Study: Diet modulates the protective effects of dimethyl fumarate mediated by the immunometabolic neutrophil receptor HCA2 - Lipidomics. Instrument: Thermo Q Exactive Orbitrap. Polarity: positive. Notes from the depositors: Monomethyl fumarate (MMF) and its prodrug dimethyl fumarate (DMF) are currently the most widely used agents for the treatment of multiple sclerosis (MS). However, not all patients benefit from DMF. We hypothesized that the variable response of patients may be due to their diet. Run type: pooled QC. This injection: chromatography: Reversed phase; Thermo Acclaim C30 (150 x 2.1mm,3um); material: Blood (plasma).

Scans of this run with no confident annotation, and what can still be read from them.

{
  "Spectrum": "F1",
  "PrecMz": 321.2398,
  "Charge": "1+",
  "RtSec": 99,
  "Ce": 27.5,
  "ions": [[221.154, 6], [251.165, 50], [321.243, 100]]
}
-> Best ion formula, uncertain: C20H33O3+.
Peaks:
221.154 = C14H21O2+
251.165 = C15H23O3+
321.243 = precursor

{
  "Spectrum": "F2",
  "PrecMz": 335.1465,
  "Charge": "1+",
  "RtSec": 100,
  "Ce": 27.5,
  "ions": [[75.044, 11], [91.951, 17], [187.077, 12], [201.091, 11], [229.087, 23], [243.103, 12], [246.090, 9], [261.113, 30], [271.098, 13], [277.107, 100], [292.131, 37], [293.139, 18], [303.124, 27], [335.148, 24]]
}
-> Formula candidates: C18H23O6+ (79% of fragment height).

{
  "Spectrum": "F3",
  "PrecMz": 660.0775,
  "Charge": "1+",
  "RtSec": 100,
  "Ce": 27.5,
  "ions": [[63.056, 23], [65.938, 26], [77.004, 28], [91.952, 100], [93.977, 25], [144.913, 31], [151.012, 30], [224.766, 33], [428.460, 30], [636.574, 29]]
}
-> Reads as inorganic or metal-containing ion.

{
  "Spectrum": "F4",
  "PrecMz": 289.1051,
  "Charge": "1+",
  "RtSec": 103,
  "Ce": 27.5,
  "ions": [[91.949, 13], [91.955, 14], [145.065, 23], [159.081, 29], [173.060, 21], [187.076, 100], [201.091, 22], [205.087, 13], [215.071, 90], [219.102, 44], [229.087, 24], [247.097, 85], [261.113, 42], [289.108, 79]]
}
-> Best ion formula, uncertain: C16H17O5+.
Peaks:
145.065 = C10H9O+
159.081 = C11H11O+
173.060 = C11H9O2+
187.076 = C12H11O2+
201.091 = C13H13O2+
205.087 = C12H13O3+
215.071 = C13H11O3+
219.102 = C13H15O3+
229.087 = C14H13O3+
247.097 = C14H15O4+
261.113 = C15H17O4+
289.108 = precursor

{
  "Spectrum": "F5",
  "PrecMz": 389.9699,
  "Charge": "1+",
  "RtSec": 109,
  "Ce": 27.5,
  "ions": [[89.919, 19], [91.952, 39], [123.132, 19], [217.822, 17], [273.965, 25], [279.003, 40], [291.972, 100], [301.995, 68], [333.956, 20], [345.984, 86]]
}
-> Reads as inorganic or metal-containing ion.

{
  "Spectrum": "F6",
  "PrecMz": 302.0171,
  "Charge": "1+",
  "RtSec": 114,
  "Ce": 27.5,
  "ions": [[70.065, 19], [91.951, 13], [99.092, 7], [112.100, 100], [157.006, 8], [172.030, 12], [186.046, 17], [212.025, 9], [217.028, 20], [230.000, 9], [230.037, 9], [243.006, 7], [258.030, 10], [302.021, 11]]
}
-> Not annotated.

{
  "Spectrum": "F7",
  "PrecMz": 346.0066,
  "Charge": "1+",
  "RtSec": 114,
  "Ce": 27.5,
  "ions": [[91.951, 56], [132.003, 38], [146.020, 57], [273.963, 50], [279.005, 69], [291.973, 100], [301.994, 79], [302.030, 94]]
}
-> Reads as inorganic or metal-containing ion. This scan alone may not settle the call.

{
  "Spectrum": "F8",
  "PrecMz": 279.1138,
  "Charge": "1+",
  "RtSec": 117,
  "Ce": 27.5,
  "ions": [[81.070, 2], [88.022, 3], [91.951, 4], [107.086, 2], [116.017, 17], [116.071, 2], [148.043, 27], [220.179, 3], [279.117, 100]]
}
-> Best ion formula, uncertain: C14H19N2O2S+.
Peaks:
81.070 = C6H9+
88.022 = C3H6NS+
107.086 = C8H11+
116.017 = C4H6NOS+
116.071 = C5H10NO2+
148.043 = C5H10NO2S+
279.117 = precursor

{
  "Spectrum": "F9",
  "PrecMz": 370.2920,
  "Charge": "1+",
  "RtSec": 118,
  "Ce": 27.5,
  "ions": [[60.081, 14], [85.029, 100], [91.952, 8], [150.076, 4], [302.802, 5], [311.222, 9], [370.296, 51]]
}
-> C21H40NO4+; most likely C21H40NO4 as [M]+. No structure assigned.
Peaks:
60.081 = C3H10N+
85.029 = C4H5O2+
150.076 = C5H12NO4+
311.222 = C18H31O4+
370.296 = precursor

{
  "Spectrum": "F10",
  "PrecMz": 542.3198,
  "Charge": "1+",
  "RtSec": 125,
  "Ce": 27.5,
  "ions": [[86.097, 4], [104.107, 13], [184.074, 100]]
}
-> Probably LPC 20:5, C28H48NO7P, as [M+H]+.
Peaks:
86.097 = C5H12N+
104.107 = C5H14NO+
184.074 = C5H15NO4P+

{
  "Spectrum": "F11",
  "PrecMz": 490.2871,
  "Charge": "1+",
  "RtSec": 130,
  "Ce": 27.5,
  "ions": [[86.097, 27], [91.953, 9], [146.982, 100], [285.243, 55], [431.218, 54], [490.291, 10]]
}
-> A weak lead: LPC 14:0, C22H46NO7P, [M+Na]+.
Peaks:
86.097 = C5H12N+
146.982 = C2H5NaO4P+
285.243 = C17H33O3+
431.218 = C19H37NaO7P+
490.291 = precursor

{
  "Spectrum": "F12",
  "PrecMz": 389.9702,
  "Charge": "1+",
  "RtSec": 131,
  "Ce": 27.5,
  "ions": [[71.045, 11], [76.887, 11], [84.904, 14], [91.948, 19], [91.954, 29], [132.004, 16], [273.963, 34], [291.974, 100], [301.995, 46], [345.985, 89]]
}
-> Reads as inorganic or metal-containing ion.

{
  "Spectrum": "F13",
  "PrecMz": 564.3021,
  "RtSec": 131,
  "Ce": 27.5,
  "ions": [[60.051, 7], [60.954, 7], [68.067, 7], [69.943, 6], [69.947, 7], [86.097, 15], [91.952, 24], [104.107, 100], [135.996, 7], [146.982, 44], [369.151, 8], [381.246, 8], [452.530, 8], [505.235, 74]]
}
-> A weak lead: LPC 20:5, C28H48NO7P, [M+Na]+.
Peaks:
86.097 = C5H12N+
104.107 = C5H14NO+
146.982 = C2H5NaO4P+
381.246 = C25H33O3+
505.235 = C25H39NaO7P+

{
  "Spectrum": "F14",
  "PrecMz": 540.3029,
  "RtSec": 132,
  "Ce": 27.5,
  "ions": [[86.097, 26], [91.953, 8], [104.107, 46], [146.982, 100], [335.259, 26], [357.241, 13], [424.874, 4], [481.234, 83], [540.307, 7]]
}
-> A weak lead: LPC 18:3, C26H48NO7P, [M+Na]+.
Peaks:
86.097 = C5H12N+
104.107 = C5H14NO+
146.982 = C2H5NaO4P+
335.259 = C21H35O3+
481.234 = C23H39NaO7P+
540.307 = precursor

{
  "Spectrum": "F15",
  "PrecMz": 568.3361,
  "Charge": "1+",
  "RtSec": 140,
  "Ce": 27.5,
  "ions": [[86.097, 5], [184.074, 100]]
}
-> Probably LPC 22:6, C30H50NO7P, as [M+H]+.
Peaks:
86.097 = C5H12N+
184.074 = C5H15NO4P+

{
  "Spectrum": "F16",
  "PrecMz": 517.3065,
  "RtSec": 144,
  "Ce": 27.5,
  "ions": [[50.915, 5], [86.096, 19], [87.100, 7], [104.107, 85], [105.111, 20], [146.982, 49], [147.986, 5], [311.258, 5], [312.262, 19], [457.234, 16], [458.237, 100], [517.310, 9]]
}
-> Precursor loses C3H9N to 458.237.

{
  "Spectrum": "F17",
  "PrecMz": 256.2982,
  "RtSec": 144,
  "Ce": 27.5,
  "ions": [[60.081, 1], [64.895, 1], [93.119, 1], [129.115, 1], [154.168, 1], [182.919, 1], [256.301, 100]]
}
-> Best ion formula, uncertain: C17H38N+. This scan alone may not settle the call.

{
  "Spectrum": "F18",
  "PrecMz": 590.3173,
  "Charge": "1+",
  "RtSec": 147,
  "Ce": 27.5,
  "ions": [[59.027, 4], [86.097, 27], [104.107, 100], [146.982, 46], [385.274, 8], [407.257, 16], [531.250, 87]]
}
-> A weak lead: LPC 22:6, C30H50NO7P, [M+Na]+.
Peaks:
86.097 = C5H12N+
104.107 = C5H14NO+
146.982 = C2H5NaO4P+
531.250 = C27H41NaO7P+

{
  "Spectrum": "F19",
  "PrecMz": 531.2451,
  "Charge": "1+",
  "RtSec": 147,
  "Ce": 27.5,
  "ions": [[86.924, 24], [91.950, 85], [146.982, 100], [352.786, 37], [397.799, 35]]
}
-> Best ion formula, uncertain: C27H41NaO7P+. This ion alone may not settle the call.

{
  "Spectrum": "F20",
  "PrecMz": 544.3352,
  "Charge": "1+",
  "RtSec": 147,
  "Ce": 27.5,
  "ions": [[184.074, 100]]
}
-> A weak lead: LPC 20:4, C28H50NO7P, [M+H]+.
Peaks:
184.074 = C5H15NO4P+

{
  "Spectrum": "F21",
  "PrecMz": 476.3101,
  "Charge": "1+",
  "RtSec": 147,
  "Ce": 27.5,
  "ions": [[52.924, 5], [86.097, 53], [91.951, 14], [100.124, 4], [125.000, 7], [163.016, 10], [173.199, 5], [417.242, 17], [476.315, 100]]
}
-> Formula candidates: C22H48NNaO6P+ (70% of fragment height).

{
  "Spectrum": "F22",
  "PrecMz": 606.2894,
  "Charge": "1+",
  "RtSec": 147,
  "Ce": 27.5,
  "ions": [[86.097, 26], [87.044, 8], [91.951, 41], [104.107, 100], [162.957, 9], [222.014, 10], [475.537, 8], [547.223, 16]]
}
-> Unassigned.

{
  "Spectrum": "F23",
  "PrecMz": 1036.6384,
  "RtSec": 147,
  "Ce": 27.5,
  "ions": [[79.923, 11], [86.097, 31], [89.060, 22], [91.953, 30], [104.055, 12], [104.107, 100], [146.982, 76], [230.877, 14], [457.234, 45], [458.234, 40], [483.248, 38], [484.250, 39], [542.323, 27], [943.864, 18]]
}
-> Unknown.

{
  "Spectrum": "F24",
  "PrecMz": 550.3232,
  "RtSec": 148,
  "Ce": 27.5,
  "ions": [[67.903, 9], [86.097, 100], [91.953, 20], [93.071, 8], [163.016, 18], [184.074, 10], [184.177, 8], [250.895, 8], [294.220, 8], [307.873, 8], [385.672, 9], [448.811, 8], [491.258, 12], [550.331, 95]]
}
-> Formula candidates: C25H54KNO7P+ (55% of fragment height).

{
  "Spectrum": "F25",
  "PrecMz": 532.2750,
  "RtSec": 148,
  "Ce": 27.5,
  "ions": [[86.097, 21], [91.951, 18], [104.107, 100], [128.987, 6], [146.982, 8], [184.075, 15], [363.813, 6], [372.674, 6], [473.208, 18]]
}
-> No confident match or formula.

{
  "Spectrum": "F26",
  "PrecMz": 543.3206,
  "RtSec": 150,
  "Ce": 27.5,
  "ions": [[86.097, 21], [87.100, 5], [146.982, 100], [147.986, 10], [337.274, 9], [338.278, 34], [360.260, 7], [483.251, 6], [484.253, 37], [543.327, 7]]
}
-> Best ion formula, uncertain: C26H50NNaO7P+. What was isolated is the M+1 isotope of that ion.

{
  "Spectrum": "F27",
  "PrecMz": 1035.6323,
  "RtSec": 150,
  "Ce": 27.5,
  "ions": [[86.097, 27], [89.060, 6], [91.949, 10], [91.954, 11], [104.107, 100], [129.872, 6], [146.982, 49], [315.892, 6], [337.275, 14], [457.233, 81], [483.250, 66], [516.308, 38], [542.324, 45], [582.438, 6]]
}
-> Not annotated.

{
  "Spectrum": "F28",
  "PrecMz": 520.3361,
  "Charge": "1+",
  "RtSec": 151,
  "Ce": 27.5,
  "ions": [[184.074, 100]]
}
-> Probably LPC 18:2, C26H50NO7P, as [M+H]+.
Peaks:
184.074 = C5H15NO4P+

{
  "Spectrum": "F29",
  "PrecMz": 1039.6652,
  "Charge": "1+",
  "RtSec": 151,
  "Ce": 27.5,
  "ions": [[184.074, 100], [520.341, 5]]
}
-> Best ion formula, uncertain: C52H101N2O14P2+.
Peaks:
184.074 = C5H15NO4P+
